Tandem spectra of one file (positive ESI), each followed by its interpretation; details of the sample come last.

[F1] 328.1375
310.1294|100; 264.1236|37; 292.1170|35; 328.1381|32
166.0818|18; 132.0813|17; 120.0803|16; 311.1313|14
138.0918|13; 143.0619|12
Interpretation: Likely formula C15H21NO7 ([M+H]+, ion C15H22NO7+). Confidence 0.85. Observed at 39 s.
Assigned peaks: 328.1381 = C15H22NO7+ precursor; 310.1294 = C15H20NO6+ loss of H2O; 292.1170 = C15H18NO5+ loss of 2 H2O; 264.1236 = C14H18NO4+ loss of CH2O2 + H2O; 138.0918 = C8H12NO+; 132.0813 = C9H10N+; 120.0803 = C8H10N+
Structure candidates for C15H21NO7 [M+H]+, most likely first: O=CC(NC(Cc1ccccc1)C(=O)O)C(O)C(O)C(O)CO, p=0.10; other, p=0.90

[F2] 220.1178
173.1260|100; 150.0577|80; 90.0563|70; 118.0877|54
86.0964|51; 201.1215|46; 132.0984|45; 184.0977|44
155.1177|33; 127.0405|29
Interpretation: Best ion formula, uncertain: C9H18NO5+. A better scan would help confirm this. Observed at 40 s.

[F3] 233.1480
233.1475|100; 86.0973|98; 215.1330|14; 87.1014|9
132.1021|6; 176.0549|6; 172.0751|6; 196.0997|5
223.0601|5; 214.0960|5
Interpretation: Likely formula C10H20N2O4 ([M+H]+, ion C10H21N2O4+). Class: Carboxylic acids and derivatives. Confidence 0.88. Observed at 41 s.
Assigned peaks: 233.1475 = C10H21N2O4+ precursor; 132.1021 = C6H14NO2+; 86.0973 = C5H12N+

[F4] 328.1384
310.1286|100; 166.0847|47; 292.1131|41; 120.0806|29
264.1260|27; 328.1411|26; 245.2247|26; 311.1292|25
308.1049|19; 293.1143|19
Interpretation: Ion formula C15H22NO7+; adduct and structure open. A better scan would help confirm this. Observed at 41 s.

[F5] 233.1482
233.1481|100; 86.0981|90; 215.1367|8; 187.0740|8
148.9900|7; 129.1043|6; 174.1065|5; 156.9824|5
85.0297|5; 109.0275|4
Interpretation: Likely formula C10H20N2O4 ([M+H]+, ion C10H21N2O4+). Observed at 42 s.

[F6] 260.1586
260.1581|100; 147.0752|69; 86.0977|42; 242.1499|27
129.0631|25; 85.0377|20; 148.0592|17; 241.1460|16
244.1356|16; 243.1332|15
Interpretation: Likely formula C11H21N3O4 ([M+H]+, ion C11H22N3O4+). Observed at 42 s.

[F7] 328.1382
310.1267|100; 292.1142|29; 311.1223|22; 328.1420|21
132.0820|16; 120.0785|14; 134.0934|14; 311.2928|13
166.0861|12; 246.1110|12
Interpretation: Likely formula C15H21NO7 ([M+H]+, ion C15H22NO7+). Confidence 0.71. Observed at 42 s.
Assigned peaks: 310.1267 = C15H20NO6+ loss of H2O; 246.1110 = C14H16NO3+ loss of CH6O4; 166.0861 = C9H12NO2+

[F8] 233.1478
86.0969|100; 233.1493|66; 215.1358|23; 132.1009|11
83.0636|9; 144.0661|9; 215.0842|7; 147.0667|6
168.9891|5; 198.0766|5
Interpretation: Likely formula C10H20N2O4 ([M+H]+, ion C10H21N2O4+). Class: Carboxylic acids and derivatives. Confidence 0.81. Observed at 43 s.
Assigned peaks: 233.1493 = C10H21N2O4+ precursor; 144.0661 = C6H10NO3+ loss of C4H11NO; 132.1009 = C6H14NO2+; 86.0969 = C5H12N+

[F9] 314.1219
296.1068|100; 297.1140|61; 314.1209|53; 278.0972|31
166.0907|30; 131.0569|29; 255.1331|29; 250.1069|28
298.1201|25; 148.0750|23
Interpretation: Best ion formula, uncertain: C14H20NO7+. A better scan would help confirm this. Some main peaks are unassigned, so the spectrum may be mixed. Observed at 44 s.

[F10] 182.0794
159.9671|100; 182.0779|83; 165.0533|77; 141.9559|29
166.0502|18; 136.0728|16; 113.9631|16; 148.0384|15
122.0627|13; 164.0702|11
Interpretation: Neutral losses: NH3 to 165.0533, H2O to 164.0702. Observed at 45 s.

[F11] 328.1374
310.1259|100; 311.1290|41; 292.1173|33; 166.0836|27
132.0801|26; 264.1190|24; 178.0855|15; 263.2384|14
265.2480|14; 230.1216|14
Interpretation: Best ion formula, uncertain: C15H22NO7+. Confidence 0.81. Observed at 46 s.
Assigned peaks: 310.1259 = C15H20NO6+ loss of H2O; 292.1173 = C15H18NO5+ loss of 2 H2O; 178.0855 = C10H12NO2+; 132.0801 = C9H10N+

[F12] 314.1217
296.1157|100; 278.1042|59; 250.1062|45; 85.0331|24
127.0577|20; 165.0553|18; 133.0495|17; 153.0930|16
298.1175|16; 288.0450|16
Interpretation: Best ion formula, uncertain: C14H20NO7+. Observed at 46 s.

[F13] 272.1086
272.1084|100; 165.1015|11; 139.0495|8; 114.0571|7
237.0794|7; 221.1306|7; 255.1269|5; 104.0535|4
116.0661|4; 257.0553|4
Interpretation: Ion formula C10H19NNaO6+; adduct and structure open. This ion alone may not settle the call. Observed at 46 s.

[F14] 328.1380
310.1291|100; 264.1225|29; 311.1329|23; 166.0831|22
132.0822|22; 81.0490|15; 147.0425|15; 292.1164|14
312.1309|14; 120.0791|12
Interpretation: Best ion formula, uncertain: C15H22NO7+. Confidence 0.84. Observed at 47 s.
Assigned peaks: 310.1291 = C15H20NO6+ loss of H2O; 292.1164 = C15H18NO5+ loss of 2 H2O; 264.1225 = C14H18NO4+ loss of CH2O2 + H2O; 147.0425 = C9H7O2+; 120.0791 = C8H10N+

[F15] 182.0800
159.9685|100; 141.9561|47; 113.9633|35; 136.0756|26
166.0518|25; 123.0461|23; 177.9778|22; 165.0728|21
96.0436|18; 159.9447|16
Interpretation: Neutral losses: CH2O2 to 136.0756. Observed at 47 s.

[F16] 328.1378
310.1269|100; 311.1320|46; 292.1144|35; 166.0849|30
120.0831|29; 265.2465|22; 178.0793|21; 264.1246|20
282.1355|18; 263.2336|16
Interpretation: Likely formula C15H21NO7 ([M+H]+, ion C15H22NO7+). Observed at 48 s.

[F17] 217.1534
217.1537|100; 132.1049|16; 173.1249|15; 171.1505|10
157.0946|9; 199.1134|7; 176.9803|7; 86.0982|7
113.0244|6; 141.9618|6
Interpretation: Ion formula C10H21N2O3+; adduct and structure open. A better scan would help confirm this. Observed at 49 s.

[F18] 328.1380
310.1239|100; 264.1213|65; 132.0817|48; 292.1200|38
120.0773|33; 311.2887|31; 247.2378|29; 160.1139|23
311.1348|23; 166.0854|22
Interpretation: Ion formula C15H22NO7+; adduct and structure open. A better scan would help confirm this. Observed at 49 s.

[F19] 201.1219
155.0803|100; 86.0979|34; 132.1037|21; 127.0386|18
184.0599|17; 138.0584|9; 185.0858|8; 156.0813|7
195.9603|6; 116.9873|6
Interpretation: Likely formula C9H16N2O3 ([M+H]+, ion C9H17N2O3+). Confidence 0.83. Observed at 49 s.
Assigned peaks: 155.0803 = C7H11N2O2+ loss of C2H6O; 127.0386 = C6H7O3+ loss of C3H10N2

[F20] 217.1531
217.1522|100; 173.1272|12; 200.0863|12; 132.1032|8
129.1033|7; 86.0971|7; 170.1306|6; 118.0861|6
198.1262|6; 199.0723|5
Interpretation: Ion formula C10H21N2O3+; adduct and structure open. A better scan would help confirm this. Observed at 50 s.

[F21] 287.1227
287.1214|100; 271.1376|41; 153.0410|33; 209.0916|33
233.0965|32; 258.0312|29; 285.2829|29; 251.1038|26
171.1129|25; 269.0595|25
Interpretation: Best ion formula, uncertain: C12H19N2O6+. This ion alone may not settle the call. Observed at 50 s.

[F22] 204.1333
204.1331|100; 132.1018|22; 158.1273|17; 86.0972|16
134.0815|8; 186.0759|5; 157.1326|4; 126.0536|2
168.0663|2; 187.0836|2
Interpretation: Likely formula C8H17N3O3 ([M+H]+, ion C8H18N3O3+). Class: Carboxylic acids and derivatives. Confidence 0.76. Observed at 51 s.
Assigned peaks: 204.1331 = C8H18N3O3+ precursor; 158.1273 = C7H16N3O+ loss of CH2O2; 134.0815 = C5H12NO3+ loss of C3H6N2; 132.1018 = C6H14NO2+ loss of C2H4N2O; 126.0536 = C6H8NO2+ loss of C2H10N2O; 86.0972 = C5H12N+
Structure candidates for C8H17N3O3 [M+H]+, most likely first: CC(C)CC(NC(=O)CNN)C(=O)O (in silico), p=0.11; CCC(C)C(NC(=O)CNN)C(=O)O (in silico), p=0.07; other, p=0.82

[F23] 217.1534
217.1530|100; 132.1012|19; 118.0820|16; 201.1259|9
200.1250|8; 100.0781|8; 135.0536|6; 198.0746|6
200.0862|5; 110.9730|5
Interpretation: Best ion formula, uncertain: C10H21N2O3+. A better scan would help confirm this. Observed at 51 s.

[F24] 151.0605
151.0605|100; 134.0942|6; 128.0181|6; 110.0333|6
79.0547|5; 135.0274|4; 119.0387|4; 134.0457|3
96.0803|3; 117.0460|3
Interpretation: Best ion formula, uncertain: C6H7N4O+. This spectrum alone may not be enough to confirm it. Observed at 51 s.

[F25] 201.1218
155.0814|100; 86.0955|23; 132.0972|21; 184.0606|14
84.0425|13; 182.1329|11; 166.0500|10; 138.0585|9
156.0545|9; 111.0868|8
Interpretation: Best ion formula, uncertain: C9H17N2O3+. Confidence 0.60. Observed at 51 s.
Assigned peaks: 155.0814 = C7H11N2O2+ loss of C2H6O; 86.0955 = C5H12N+

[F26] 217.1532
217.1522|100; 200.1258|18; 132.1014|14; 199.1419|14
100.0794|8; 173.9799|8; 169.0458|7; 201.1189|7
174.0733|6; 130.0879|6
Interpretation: Likely formula C10H20N2O3 ([M+H]+, ion C10H21N2O3+). Observed at 52 s.

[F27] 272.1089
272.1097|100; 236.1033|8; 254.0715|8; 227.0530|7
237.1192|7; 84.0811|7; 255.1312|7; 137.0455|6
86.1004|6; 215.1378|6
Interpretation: Ion formula C10H19NNaO6+; adduct and structure open. This ion alone may not settle the call. Observed at 53 s.

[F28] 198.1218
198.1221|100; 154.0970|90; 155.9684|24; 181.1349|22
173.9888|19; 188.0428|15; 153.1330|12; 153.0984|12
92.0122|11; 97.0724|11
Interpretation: Unassigned. Observed at 53 s.

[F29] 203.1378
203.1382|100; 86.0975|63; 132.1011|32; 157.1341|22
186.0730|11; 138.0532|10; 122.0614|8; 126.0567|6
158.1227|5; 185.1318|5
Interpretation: Likely formula C9H18N2O3 ([M+H]+, ion C9H19N2O3+). Observed at 54 s.

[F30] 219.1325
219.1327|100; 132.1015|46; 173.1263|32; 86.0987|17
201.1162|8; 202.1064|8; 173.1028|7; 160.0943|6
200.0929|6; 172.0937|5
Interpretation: Likely formula C9H18N2O4 ([M+H]+, ion C9H19N2O4+). Observed at 54 s.

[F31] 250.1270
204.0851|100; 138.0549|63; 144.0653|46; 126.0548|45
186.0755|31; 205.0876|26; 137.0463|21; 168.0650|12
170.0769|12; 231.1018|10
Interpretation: [M+H]+ of C10H19NO6; best candidate, uncertain: CCOC1OC(CO)C(O)C(O)C1NC(C)=O. Class: Organooxygen compounds. Confidence 0.58. Observed at 54 s.
Assigned peaks: 204.0851 = C8H14NO5+ loss of C2H6O; 186.0755 = C8H12NO4+ loss of C2H8O2; 168.0650 = C8H10NO3+ loss of C2H10O3; 144.0653 = C6H10NO3+; 138.0549 = C7H8NO2+; 126.0548 = C6H8NO2+
Structure candidates for C10H19NO6 [M+H]+, most likely first: CCOC1OC(CO)C(O)C(O)C1NC(C)=O, p=0.58; other, p=0.42

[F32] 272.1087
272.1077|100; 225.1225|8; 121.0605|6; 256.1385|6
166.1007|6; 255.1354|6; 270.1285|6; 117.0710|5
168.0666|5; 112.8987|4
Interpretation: Ion formula C10H19NNaO6+; adduct and structure open. This ion alone may not settle the call. Observed at 54 s.

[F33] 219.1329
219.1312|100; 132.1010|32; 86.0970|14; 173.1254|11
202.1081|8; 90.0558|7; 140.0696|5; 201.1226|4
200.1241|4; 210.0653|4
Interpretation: Likely formula C9H18N2O4 ([M+H]+, ion C9H19N2O4+). Class: Carboxylic acids and derivatives. Confidence 0.82. Observed at 55 s.
Assigned peaks: 219.1312 = C9H19N2O4+ precursor; 202.1081 = C9H16NO4+ loss of NH3; 201.1226 = C9H17N2O3+ loss of H2O; 140.0696 = C7H10NO2+ loss of C2H9NO2; 132.1010 = C6H14NO2+ loss of C3H5NO2; 90.0558 = C3H8NO2+; 86.0970 = C5H12N+
Structure candidates for C9H18N2O4 [M+H]+, most likely first: Serylleucine, CC(C)CC(NC(=O)C(N)CO)C(=O)O, p=0.15; Ser-Ile, CCC(C)C(NC(=O)C(N)CO)C(=O)O, p=0.05; other, p=0.80

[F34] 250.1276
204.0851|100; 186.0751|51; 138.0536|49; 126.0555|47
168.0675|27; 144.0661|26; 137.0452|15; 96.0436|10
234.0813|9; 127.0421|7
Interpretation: [M+H]+ of C10H19NO6; best candidate, uncertain: CCOC1OC(CO)C(O)C(O)C1NC(C)=O. Class: Organooxygen compounds. Confidence 0.58. Observed at 55 s.
Assigned peaks: 204.0851 = C8H14NO5+ loss of C2H6O; 186.0751 = C8H12NO4+ loss of C2H8O2; 144.0661 = C6H10NO3+; 138.0536 = C7H8NO2+; 137.0452 = C4H9O5+; 126.0555 = C6H8NO2+; 96.0436 = C5H6NO+
Structure candidates for C10H19NO6 [M+H]+, most likely first: CCOC1OC(CO)C(O)C(O)C1NC(C)=O, p=0.58; other, p=0.42

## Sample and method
Species: Mus musculus
Acquired on: maXis
Preparation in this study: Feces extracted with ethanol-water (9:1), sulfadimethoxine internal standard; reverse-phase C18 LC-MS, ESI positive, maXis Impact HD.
Run details: time: 5 months; antibiotics: none; strain: FVB; treatment: high-fat diet; method: reverse phase C18, ESI positive, maXis Impact HD; material: feces; extract: ethanol-water (9:1); health: FVB, NASH driven HCC
Project: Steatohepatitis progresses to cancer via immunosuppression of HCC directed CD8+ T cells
